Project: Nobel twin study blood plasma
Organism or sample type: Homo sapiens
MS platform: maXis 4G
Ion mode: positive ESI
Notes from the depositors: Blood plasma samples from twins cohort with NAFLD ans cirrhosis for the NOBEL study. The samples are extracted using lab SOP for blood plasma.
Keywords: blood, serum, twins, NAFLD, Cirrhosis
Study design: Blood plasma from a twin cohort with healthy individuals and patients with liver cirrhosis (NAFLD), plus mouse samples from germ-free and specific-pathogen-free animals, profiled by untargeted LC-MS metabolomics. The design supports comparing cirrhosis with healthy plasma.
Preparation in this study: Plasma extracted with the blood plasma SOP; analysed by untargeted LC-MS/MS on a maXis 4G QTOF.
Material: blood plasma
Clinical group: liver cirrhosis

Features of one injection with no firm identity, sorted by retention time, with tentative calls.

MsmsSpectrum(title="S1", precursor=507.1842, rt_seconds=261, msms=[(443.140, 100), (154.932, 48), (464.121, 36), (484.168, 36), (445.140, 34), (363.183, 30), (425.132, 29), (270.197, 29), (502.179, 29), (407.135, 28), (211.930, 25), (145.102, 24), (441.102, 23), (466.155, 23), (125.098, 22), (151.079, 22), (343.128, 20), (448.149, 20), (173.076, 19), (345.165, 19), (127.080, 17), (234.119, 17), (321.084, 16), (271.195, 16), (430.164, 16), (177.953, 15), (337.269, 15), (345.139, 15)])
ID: Small ions: 145.102 C11H13+.

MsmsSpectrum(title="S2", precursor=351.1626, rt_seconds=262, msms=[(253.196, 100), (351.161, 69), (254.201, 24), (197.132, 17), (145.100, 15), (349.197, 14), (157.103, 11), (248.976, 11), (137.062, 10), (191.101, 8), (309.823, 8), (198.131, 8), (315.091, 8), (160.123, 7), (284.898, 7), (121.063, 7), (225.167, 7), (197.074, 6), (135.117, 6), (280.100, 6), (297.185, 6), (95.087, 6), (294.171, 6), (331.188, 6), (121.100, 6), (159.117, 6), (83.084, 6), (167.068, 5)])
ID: Tentative composition C19H27O4S+.

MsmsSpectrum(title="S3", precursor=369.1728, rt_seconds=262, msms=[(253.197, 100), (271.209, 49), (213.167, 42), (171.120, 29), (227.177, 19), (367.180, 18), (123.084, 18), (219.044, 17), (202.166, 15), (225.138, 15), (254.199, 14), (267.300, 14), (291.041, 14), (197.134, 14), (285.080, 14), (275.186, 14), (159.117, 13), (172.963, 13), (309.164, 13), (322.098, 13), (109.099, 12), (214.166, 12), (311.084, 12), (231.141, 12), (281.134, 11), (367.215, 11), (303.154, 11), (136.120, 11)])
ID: Fragments: 253.197 C16H29S+, 231.141 C12H23O2S+, 213.167 C13H25S+, 171.120 C10H19S+, 159.117 C12H15+. Ion C19H29O5S+, likely [M+H]+ of C19H28O5S; structure open. Much of the strong signal is not assigned to this ion.

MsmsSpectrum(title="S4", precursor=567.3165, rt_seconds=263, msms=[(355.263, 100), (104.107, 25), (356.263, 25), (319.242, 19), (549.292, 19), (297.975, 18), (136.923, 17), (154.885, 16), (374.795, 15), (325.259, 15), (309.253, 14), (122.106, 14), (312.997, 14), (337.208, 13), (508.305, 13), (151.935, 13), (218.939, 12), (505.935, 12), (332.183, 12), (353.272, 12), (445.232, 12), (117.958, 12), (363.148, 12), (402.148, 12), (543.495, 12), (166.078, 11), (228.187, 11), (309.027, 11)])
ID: The ion is C30H47O10+. A better scan would help confirm this. Much of the strong signal is not assigned to this ion.

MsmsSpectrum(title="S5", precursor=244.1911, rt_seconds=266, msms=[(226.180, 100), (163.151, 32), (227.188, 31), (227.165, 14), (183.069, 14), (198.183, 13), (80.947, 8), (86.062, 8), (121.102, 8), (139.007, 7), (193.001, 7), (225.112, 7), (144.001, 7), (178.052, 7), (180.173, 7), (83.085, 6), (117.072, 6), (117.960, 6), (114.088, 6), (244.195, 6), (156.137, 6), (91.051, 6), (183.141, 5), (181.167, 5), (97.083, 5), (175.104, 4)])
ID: Precursor loses NH3 to 227.165, H2O to 226.180. Main product ions: 226.180 C13H24NO2+, 83.085 C6H11+. Tentatively N-Undecanoylglycine, CCCCCCCCCCC(=O)NCC(=O)O or a related isomer (C13H25NO3, [M+H]+).
Chance of each structure for C13H25NO3 [M+H]+: 0.52 N-Undecanoylglycine, CCCCCCCCCCC(=O)NCC(=O)O | 0.48 none of these

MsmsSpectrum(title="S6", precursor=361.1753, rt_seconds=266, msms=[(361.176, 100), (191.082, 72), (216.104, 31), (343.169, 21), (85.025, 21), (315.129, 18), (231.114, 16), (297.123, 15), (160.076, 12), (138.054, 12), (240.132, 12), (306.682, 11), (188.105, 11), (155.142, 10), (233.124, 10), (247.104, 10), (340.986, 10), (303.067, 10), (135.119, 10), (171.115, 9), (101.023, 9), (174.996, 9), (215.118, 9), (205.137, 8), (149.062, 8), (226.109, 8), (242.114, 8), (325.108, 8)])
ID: Precursor loses C6H10O4 to 215.118. Tentative composition C19H25N2O5+.

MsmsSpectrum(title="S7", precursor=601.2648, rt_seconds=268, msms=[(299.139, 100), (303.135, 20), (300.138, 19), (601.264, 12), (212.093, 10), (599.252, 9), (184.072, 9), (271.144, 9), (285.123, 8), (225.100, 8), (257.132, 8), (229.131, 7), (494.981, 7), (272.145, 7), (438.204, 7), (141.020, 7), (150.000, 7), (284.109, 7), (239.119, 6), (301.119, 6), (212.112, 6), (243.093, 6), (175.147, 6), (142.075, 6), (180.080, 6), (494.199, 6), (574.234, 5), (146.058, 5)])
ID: Tentative composition C33H37N4O7+. Likely class: Tetrapyrroles and derivatives.

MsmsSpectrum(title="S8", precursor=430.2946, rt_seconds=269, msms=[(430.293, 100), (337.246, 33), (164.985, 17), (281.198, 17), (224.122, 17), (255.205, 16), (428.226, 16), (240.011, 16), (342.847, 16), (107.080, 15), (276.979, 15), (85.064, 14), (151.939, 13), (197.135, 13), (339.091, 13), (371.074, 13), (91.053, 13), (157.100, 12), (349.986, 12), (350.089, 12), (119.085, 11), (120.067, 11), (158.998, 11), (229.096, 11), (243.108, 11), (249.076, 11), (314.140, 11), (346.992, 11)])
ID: Tentative composition C26H40NO4+. Much of the strong signal is not assigned to this ion.

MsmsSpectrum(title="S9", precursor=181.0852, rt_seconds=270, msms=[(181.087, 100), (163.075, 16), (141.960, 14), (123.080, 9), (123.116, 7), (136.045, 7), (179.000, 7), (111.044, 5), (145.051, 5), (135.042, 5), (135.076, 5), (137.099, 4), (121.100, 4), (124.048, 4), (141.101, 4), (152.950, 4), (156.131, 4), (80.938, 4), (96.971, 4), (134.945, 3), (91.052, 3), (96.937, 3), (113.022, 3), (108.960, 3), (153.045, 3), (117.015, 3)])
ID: Precursor loses H2O to 163.075, C5H8 to 113.022. Tentative composition C10H13O3+.

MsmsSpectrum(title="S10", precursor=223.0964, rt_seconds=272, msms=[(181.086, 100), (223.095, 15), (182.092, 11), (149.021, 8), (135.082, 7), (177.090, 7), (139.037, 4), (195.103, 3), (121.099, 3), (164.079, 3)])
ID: Precursor loses C2H2O to 181.086. The ion is C12H15O4+. A better scan would help confirm this.
Chance of each structure: 0.30 CMPF, CCCc1oc(CCC(=O)O)c(C(=O)O)c1C as [M+H-H2O]+ | 0.09 CC(=O)OC1=C(C)C(=O)C=C(C(C)C)C1=O as [M+H]+ | 0.61 none of these

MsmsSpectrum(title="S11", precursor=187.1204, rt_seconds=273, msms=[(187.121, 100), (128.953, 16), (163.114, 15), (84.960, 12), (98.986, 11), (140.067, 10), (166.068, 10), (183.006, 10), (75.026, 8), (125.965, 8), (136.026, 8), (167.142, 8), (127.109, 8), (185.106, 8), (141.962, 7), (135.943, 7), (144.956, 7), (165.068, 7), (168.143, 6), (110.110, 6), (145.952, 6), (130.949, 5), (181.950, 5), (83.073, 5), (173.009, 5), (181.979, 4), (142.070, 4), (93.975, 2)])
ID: The ion is C10H16N2Na+. This ion alone may not settle the call.

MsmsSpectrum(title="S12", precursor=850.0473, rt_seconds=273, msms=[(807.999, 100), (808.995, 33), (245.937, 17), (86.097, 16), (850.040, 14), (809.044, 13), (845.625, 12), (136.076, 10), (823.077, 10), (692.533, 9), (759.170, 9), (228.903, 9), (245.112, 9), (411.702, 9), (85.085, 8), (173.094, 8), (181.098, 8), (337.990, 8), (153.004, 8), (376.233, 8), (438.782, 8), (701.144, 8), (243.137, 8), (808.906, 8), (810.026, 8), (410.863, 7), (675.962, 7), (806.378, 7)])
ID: Precursor loses C3H6 to 807.999. Small ions: 136.076 C8H10NO+, 86.097 C5H12N+. Commonly read as 86.097 (leucine or isoleucine immonium), though other structures fit.

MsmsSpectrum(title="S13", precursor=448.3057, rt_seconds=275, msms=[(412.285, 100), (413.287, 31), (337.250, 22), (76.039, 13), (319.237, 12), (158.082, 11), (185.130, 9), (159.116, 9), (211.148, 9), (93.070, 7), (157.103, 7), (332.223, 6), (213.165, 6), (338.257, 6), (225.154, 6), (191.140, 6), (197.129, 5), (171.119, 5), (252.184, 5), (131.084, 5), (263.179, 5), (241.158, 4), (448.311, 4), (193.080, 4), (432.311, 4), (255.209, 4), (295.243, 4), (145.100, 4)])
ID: Precursor loses 2 H2O to 412.285. Fragments: 412.285 C26H38NO3+, 211.148 C16H19+, 159.116 C12H15+, 76.039 C2H6NO2+. Ion C26H42NO5+, likely [M+H]+ of C26H41NO5; structure open. Likely class: Steroids and steroid derivatives.

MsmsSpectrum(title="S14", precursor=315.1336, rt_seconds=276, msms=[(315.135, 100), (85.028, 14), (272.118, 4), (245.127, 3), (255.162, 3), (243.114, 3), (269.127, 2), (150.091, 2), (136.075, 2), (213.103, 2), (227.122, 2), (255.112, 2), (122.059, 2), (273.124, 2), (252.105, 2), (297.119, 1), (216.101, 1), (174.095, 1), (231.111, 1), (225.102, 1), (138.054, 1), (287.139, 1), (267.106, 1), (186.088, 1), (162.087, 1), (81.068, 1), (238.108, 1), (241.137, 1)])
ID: Precursor loses CH2O2 to 269.127, C2H4O2 to 255.112. Assigned ions: 269.127 C16H17N2O2+, 245.127 C14H17N2O2+, 213.103 C13H13N2O+, 150.091 C9H12NO+, 136.075 C8H10NO+, 85.028 C4H5O2+. Ion C17H19N2O4+, likely [M+H]+ of C17H18N2O4; structure open.

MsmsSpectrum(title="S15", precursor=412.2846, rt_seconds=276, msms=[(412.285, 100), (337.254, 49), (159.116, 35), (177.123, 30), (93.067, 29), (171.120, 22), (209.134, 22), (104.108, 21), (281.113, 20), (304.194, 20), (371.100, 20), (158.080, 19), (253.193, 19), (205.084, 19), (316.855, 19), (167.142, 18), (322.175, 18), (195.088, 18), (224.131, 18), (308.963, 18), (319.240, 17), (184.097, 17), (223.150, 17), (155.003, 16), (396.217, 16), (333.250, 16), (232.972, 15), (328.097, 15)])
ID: Main product ions: 167.142 C11H19O+, 159.116 C12H15+. Tentative composition C26H38NO3+. Possibly formed in the source. Much of the strong signal is not assigned to this ion.

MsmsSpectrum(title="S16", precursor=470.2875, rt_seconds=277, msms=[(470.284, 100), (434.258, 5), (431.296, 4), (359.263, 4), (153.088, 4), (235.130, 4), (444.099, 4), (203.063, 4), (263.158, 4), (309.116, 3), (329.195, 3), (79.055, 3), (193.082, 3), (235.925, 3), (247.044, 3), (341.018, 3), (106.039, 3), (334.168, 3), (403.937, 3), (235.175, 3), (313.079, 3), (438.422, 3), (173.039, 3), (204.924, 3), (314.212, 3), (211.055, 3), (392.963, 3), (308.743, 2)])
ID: The ion is C26H41NNaO5+. This ion alone may not settle the call.

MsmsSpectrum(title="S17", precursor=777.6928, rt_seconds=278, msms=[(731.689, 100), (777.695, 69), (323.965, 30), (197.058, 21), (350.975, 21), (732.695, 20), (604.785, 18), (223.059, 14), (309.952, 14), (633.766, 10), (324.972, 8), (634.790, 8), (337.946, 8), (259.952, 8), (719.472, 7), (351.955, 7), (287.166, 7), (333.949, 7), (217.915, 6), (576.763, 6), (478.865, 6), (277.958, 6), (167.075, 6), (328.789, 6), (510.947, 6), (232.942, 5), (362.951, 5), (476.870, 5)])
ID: Tentative composition C49H93O6+. A better scan would help confirm this.

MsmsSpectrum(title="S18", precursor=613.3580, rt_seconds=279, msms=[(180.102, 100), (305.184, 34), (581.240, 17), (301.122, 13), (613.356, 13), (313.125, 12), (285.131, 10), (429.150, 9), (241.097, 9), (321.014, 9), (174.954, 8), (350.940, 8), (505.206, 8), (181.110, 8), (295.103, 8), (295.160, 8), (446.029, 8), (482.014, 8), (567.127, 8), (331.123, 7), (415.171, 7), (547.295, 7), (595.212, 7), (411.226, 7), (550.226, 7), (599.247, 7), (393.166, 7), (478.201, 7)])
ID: Tentative composition C33H49N4O7+. A better scan would help confirm this.

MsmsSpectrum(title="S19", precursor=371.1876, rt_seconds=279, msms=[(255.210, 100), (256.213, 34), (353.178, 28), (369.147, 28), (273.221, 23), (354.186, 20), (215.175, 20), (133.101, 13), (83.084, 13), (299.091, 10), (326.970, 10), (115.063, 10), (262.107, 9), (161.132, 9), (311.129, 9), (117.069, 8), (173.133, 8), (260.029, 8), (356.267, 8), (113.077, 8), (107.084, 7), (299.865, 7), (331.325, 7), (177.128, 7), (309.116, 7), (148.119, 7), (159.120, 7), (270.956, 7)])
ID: Tentative composition C19H31O5S+. Much of the strong signal is not assigned to this ion.
